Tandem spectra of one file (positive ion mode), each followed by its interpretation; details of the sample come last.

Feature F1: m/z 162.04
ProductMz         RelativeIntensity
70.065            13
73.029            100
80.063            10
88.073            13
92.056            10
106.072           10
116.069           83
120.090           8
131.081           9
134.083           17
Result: No annotation. Observed at 17.5 min.

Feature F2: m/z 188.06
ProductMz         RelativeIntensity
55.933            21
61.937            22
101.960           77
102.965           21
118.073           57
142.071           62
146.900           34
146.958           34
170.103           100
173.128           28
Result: Reads as inorganic or metal-containing ion. A better scan would help confirm this. Observed at 17.5 min.

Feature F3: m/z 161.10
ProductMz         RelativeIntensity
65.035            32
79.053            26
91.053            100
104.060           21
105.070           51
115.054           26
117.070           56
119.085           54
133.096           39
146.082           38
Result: No annotation. Observed at 17.5 min.

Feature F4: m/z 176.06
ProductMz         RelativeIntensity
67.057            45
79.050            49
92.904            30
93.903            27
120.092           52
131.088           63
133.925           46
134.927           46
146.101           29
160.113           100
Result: Reads as inorganic or metal-containing ion. A better scan would help confirm this. Observed at 17.5 min.

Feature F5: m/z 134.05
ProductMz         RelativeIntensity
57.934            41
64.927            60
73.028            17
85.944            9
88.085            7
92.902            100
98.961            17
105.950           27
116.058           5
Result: Reads as inorganic or metal-containing ion. Observed at 17.5 min.

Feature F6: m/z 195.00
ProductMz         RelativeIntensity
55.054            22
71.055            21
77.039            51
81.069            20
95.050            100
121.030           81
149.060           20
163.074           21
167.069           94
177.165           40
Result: Unknown. Observed at 17.6 min.

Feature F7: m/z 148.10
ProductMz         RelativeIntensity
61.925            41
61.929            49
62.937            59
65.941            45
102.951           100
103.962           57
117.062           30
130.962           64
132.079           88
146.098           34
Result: Reads as inorganic or metal-containing ion. Observed at 17.7 min.

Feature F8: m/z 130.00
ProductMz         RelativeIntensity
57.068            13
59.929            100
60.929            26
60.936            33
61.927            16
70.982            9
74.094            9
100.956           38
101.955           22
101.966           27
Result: Reads as inorganic or metal-containing ion. Observed at 17.8 min.

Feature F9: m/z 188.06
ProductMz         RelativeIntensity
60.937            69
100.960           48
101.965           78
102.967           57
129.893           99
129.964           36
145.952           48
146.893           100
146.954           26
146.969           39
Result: Reads as inorganic or metal-containing ion. Observed at 17.9 min.

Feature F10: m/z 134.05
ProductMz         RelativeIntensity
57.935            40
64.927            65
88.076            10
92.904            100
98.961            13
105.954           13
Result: Reads as inorganic or metal-containing ion. Observed at 17.9 min.

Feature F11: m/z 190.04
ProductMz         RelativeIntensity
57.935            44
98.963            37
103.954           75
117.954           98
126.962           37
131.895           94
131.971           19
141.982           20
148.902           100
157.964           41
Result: Reads as inorganic or metal-containing ion. A better scan would help confirm this. Observed at 17.9 min.

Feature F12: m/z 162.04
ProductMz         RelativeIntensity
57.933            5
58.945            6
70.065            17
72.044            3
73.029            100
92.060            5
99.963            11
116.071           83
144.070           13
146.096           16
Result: No confident match or formula. Observed at 18.0 min.

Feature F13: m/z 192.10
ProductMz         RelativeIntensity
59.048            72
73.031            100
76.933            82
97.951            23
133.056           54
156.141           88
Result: Reads as inorganic or metal-containing ion. A better scan would help confirm this. Observed at 18.0 min.

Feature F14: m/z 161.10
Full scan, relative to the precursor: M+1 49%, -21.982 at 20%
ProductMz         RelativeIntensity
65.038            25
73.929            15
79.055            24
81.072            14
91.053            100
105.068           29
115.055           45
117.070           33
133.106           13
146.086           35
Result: Not annotated. Observed at 18.0 min.

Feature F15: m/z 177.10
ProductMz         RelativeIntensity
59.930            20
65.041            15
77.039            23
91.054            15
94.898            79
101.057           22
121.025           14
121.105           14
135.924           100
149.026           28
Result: Unassigned. Observed at 18.0 min.

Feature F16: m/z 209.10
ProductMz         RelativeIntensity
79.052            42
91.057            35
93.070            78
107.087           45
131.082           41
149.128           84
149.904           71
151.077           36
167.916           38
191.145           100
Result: Reads as inorganic or metal-containing ion. A better scan would help confirm this. Observed at 18.0 min.

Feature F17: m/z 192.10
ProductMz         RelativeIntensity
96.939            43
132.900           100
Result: Reads as inorganic or metal-containing ion. A better scan would help confirm this. Observed at 18.1 min.

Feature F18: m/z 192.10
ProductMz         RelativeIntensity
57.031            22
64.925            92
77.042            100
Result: Reads as inorganic or metal-containing ion. A better scan would help confirm this. Observed at 18.1 min.

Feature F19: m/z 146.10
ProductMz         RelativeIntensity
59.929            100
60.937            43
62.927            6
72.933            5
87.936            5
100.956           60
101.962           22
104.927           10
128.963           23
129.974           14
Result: Reads as inorganic or metal-containing ion. Observed at 18.2 min.

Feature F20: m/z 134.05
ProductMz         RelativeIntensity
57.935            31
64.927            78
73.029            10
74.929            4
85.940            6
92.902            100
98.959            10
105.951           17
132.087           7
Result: Reads as inorganic or metal-containing ion. Observed at 18.3 min.

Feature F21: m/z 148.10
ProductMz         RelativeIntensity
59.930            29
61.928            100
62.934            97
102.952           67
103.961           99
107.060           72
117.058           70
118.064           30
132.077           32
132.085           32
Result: Reads as inorganic or metal-containing ion. Observed at 18.3 min.

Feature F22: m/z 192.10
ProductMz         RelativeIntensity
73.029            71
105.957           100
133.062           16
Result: Reads as inorganic or metal-containing ion. A better scan would help confirm this. Observed at 18.3 min.

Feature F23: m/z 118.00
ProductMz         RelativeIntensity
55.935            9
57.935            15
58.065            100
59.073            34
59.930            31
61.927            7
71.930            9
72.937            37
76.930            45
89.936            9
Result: Reads as inorganic or metal-containing ion. A better scan would help confirm this. Observed at 18.3 min.

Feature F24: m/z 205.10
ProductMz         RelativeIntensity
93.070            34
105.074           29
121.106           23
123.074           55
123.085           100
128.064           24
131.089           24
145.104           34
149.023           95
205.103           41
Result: Unknown. Observed at 18.4 min.

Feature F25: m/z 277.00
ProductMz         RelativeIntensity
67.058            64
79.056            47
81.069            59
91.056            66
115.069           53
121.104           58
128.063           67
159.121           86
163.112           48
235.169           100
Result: Not annotated. Observed at 18.4 min.

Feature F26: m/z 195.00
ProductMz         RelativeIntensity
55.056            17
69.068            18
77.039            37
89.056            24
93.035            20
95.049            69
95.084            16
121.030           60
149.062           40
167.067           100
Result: Not annotated. Observed at 18.4 min.

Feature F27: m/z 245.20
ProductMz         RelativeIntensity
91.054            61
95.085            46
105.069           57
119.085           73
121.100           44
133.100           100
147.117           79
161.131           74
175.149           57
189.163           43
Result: Reads as inorganic or metal-containing ion. A better scan would help confirm this. Observed at 18.4 min.

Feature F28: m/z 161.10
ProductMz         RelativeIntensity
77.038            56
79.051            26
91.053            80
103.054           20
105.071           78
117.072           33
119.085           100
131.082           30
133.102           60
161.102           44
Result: Not annotated. Observed at 18.4 min.

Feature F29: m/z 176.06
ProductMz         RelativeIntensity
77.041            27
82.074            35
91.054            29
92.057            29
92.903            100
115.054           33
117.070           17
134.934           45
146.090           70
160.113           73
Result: Reads as inorganic or metal-containing ion. A better scan would help confirm this. Observed at 18.5 min.

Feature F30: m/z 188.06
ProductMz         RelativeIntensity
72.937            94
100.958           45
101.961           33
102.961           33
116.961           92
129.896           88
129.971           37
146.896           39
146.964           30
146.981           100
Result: Reads as inorganic or metal-containing ion. A better scan would help confirm this. Observed at 18.5 min.

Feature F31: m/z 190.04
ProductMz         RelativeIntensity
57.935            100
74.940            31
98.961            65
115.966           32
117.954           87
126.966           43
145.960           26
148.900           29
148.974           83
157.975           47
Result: Reads as inorganic or metal-containing ion. Observed at 18.5 min.

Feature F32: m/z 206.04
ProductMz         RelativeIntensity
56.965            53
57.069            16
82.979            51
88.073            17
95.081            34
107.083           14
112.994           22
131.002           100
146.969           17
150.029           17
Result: Not annotated. Observed at 18.5 min.

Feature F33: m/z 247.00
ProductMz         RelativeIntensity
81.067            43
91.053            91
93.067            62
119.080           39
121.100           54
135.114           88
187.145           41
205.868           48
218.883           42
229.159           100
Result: Reads as inorganic or metal-containing ion. A better scan would help confirm this. Observed at 18.5 min.

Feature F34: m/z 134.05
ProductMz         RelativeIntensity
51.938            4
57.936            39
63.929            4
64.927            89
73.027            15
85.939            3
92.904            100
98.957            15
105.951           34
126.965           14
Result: Reads as inorganic or metal-containing ion. Observed at 18.6 min.

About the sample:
Organism or sample type: Mus musculus
Mass spectrometer: ABI Sciex 5600 TripleTOF
Preparation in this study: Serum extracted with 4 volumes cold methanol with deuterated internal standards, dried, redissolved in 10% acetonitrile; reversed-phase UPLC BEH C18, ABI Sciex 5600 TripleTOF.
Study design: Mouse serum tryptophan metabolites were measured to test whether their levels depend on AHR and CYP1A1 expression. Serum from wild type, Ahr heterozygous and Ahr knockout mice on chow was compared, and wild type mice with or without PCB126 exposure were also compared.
Genotype: wild type
Treatment: PCB126
Material: serum
Run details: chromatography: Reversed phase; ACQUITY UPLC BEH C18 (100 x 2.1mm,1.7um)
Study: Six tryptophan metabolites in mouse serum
